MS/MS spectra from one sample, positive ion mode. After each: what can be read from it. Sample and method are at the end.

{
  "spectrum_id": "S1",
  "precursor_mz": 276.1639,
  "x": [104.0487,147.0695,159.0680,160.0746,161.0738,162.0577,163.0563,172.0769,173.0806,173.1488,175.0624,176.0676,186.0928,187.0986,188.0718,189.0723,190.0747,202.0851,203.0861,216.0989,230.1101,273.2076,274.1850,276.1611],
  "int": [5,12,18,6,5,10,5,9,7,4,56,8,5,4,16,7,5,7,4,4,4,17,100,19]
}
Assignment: Probably not a sample metabolite as such: calcium adduct ion, CaC15H26NO+. A better scan would help confirm this. (p = 0.68). Observed at 4.2 min.

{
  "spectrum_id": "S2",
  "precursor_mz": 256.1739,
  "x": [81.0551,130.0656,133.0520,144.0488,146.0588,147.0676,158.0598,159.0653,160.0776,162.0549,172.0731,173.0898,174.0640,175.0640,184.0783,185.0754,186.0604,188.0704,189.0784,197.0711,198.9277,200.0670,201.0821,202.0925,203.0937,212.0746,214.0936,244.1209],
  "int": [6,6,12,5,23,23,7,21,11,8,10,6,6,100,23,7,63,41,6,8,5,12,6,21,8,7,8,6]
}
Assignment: Tentative composition C17H22NO+. Some main peaks are unassigned, so the spectrum may be mixed. Observed at 4.2 min.

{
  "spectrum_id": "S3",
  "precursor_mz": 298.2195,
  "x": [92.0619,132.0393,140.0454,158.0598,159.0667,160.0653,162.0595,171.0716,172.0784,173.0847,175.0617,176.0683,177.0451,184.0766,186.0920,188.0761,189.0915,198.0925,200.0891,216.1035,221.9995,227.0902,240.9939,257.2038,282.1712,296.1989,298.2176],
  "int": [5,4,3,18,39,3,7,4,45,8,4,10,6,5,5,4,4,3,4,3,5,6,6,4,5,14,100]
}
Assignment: Tentative composition C20H28NO+. Observed at 4.3 min.

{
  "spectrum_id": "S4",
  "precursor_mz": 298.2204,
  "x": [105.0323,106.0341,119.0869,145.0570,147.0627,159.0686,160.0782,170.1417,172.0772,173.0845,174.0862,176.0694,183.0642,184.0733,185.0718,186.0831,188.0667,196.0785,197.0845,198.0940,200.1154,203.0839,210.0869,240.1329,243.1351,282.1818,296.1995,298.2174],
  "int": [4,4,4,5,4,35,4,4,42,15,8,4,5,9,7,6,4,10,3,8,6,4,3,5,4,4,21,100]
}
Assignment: Tentative composition C20H28NO+. A better scan would help confirm this. Observed at 4.3 min.

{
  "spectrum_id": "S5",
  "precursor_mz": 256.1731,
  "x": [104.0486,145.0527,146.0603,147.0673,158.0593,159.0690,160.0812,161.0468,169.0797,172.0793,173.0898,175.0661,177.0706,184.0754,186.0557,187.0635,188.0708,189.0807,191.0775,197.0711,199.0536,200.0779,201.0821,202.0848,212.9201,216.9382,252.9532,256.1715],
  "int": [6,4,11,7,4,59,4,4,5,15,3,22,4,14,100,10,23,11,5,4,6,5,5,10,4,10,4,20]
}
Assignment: Tentative composition C17H22NO+. Some main peaks are unassigned, so the spectrum may be mixed. Observed at 4.3 min.

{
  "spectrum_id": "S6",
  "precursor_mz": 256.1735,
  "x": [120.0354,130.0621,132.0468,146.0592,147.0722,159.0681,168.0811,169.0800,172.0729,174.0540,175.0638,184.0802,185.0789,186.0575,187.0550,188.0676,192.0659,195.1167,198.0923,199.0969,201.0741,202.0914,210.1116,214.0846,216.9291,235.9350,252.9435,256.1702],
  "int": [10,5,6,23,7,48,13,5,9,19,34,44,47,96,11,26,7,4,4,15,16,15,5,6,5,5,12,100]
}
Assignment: Tentative composition C17H22NO+. Some main peaks are unassigned, so the spectrum may be mixed. Observed at 4.2 min.

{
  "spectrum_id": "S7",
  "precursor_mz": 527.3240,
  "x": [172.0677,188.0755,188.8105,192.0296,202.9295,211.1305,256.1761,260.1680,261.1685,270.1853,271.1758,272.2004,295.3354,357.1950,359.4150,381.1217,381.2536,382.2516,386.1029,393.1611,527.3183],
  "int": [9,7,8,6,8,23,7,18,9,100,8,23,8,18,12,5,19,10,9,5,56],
  "ann": ["","","","","","","","","","","","","C21H43+","","","","","","","","precursor"]
}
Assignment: Tentatively Rha-C10-C10, CCCCCCCC(CC(=O)O)OC(=O)CC(CCCCCCC)OC1OC(C)C(O)C(O)C1O or a related isomer (C26H48O9, [M+Na]+). A better scan would help confirm this. (p = 0.69). Observed at 4.3 min.
Ranked candidates for C26H48O9 [M+Na]+: Rha-C10-C10, CCCCCCCC(CC(=O)O)OC(=O)CC(CCCCCCC)OC1OC(C)C(O)C(O)C1O 33% | other 67%

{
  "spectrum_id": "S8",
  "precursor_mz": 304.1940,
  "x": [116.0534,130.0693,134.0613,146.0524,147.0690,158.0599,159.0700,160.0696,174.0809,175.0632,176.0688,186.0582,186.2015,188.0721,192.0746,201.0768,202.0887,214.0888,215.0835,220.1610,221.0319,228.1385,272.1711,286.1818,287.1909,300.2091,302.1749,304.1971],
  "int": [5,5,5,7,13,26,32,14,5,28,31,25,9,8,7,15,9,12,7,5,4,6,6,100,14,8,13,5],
  "ann": ["","","C8H8NO+","","","C10H8NO+","","","","","C10H10NO2+","","","C11H10NO2+","","","","","","","","C15H18NO+ loss of C3H8O2","","C18H24NO2+ loss of H2O","","","",""]
}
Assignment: Tentative composition C18H26NO3+. A better scan would help confirm this. (p = 0.79). Observed at 4.1 min.

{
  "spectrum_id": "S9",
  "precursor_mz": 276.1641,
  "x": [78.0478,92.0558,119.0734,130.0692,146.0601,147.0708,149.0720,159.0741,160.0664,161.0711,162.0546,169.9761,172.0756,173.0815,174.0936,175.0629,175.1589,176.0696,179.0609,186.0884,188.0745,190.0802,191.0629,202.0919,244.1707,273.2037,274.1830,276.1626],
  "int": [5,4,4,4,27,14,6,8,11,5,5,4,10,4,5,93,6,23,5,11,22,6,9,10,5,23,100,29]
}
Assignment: Probably not a sample metabolite as such: calcium adduct ion, CaC15H26NO+. A better scan would help confirm this. (p = 0.67). Observed at 4.2 min.

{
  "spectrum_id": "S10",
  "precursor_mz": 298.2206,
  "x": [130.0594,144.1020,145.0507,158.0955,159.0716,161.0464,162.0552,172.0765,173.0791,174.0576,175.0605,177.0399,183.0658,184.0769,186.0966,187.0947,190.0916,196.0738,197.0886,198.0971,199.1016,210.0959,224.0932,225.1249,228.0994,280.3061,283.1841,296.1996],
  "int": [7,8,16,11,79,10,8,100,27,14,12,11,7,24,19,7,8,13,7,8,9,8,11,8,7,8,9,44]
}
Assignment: Tentative composition C20H28NO+. A better scan would help confirm this. Observed at 4.3 min.

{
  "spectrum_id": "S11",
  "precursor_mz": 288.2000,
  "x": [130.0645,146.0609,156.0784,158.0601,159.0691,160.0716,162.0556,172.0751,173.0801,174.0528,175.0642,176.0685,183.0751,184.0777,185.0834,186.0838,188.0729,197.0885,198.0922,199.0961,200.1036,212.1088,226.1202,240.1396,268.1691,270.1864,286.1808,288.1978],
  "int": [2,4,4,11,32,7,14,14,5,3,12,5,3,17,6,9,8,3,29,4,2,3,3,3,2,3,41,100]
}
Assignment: Tentative composition C18H26NO2+. Observed at 4.2 min.

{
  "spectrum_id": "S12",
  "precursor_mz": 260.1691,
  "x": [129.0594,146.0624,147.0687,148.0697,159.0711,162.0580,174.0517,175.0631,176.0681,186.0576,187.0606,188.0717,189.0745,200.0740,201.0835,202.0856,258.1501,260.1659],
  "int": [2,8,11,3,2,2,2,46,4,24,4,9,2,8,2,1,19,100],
  "ann": ["","","","","","","","","","","","C11H10NO2+ loss of C5H12","","","","","","precursor"]
}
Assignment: Likely formula C16H21NO2 ([M+H]+, ion C16H22NO2+). (p = 0.72). Observed at 4.4 min.
Ranked candidates for C16H21NO2 [M+H]+: 2-heptyl-3-hydroxy-4(1H)-Quinolone, CCCCCCCc1nc2ccccc2c(O)c1O 23% | other 77%

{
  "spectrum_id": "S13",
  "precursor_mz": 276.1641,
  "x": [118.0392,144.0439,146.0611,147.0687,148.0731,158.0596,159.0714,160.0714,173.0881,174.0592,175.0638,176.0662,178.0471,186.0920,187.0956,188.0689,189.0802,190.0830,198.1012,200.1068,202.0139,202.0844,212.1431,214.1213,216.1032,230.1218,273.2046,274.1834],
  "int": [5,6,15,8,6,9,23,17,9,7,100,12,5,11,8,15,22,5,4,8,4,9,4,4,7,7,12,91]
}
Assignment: Probably not a sample metabolite as such: calcium adduct ion, CaC15H26NO+. A better scan would help confirm this. (p = 0.68). Observed at 4.1 min.

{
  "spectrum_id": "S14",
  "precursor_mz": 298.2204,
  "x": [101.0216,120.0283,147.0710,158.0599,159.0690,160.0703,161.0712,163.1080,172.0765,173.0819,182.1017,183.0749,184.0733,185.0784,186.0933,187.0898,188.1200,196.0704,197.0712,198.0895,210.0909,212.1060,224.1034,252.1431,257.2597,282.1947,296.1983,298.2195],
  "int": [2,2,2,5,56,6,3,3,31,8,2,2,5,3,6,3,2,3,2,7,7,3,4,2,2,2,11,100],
  "ann": ["","","","C10H8NO+","","","","","C11H10NO+","","","","","","C12H12NO+","","","","","C13H12NO+","","C14H14NO+ loss of C6H14","","","","","","precursor"]
}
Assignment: Tentatively CCCCCCCCC=CCc1cc(=O)c2ccccc2[nH]1 or a related isomer (C20H27NO, [M+H]+). Likely class: Quinolines and derivatives. (p = 0.50). Observed at 4.4 min.
Ranked candidates for C20H27NO [M+H]+: CCCCCCCCC=CCc1cc(=O)c2ccccc2[nH]1 50% | 2-[(E)-dec-1-enyl]-1-methylquinolin-4-one, CCCCCCCCC=Cc1cc(=O)c2ccccc2n1C 6% | 2-octyl-1-prop-1-enylquinolin-4-one, CC=Cn1c(CCCCCCCC)cc(=O)c2ccccc21 4% | other 40%

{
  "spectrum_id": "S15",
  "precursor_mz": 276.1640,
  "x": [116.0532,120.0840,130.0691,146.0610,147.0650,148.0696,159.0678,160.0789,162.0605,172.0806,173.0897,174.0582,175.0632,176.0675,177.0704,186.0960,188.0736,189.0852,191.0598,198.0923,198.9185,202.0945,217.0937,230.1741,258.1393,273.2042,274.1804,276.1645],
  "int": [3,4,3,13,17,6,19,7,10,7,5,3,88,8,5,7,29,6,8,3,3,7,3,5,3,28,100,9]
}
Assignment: Probably not a sample metabolite as such: calcium adduct ion, CaC15H26NO+. A better scan would help confirm this. (p = 0.66). Observed at 4.1 min.

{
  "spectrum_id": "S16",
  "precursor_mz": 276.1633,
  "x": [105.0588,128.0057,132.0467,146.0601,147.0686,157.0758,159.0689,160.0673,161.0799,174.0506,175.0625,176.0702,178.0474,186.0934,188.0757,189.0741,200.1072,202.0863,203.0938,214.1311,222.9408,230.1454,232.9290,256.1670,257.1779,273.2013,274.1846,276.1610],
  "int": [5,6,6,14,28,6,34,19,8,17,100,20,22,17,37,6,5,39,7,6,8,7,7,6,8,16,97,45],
  "ann": ["","","","C9H8NO+","","","","","","","","C10H10NO2+","","C12H12NO+ loss of C4H10O2","","","C13H14NO+ loss of C3H8O2","C12H12NO2+ loss of C4H10O","","","","","","","","","","precursor"]
}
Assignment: Likely formula C16H21NO3 ([M+H]+, ion C16H22NO3+). Likely class: Quinolines and derivatives. (p = 0.86). Observed at 4.1 min.
Ranked candidates: 2-heptyl-1,3-dihydroxyquinolin-4-one, CCCCCCCc1c(O)c(=O)c2ccccc2n1O as [M+H]+ 14% | 1-hydroxy-2-(7-hydroxyheptyl)quinolin-1-ium-4-ol, OCCCCCCCc1cc(O)c2ccccc2[n+]1O as [M+H]+ 11% | 3-hydroxy-2-(7-hydroxyheptyl)-1H-quinolin-4-one, OCCCCCCCc1nc2ccccc2c(O)c1O as [M+H]+ (in silico) 11% | other 64%

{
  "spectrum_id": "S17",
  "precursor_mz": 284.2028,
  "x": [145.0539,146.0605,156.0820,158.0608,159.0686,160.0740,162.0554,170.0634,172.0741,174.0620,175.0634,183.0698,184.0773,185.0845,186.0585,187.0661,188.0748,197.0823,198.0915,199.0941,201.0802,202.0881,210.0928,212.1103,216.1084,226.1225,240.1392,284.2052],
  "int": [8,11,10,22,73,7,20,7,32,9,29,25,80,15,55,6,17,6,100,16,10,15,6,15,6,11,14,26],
  "ann": ["","C9H8NO+","C11H10N+","C10H8NO+","","","","","C11H10NO+","","","","C12H10NO+","","","","","","C13H12NO+ loss of C6H14","","","","","","","C15H16NO+ loss of C4H10","C16H18NO+ loss of C3H8",""]
}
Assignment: Likely formula C19H25NO ([M+H]+, ion C19H26NO+). (p = 0.75). Observed at 4.4 min.

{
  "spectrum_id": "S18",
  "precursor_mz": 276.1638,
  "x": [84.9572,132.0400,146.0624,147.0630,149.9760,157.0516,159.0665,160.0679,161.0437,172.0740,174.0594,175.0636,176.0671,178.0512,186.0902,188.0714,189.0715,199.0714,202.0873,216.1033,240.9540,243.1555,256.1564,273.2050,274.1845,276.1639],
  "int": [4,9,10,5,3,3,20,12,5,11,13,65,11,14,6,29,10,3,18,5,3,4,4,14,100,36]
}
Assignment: Likely formula C16H21NO3 ([M+H]+, ion C16H22NO3+). Observed at 4.1 min.

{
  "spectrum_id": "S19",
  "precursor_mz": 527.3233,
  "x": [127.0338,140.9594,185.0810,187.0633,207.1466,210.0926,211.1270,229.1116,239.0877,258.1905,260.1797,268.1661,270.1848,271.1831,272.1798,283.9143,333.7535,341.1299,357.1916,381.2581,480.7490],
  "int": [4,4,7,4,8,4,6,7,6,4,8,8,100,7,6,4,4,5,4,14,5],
  "ann": ["","","C9H13O4+","","","","","","","","","","","","","","","","","C20H38NaO5+",""]
}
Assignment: Tentatively Rha-C10-C10, CCCCCCCC(CC(=O)O)OC(=O)CC(CCCCCCC)OC1OC(C)C(O)C(O)C1O or a related isomer (C26H48O9, [M+Na]+). A better scan would help confirm this. (p = 0.55). Observed at 4.2 min.
Ranked candidates for C26H48O9 [M+Na]+: Rha-C10-C10, CCCCCCCC(CC(=O)O)OC(=O)CC(CCCCCCC)OC1OC(C)C(O)C(O)C1O 55% | other 45%

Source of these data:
Organism: Pseudomonas aeruginosa
Instrument: microTOF LC
Study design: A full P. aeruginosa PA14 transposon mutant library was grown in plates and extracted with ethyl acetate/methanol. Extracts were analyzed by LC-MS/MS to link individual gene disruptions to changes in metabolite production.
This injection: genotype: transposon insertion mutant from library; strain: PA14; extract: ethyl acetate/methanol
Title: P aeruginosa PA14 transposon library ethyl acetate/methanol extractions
Keywords: proteomics
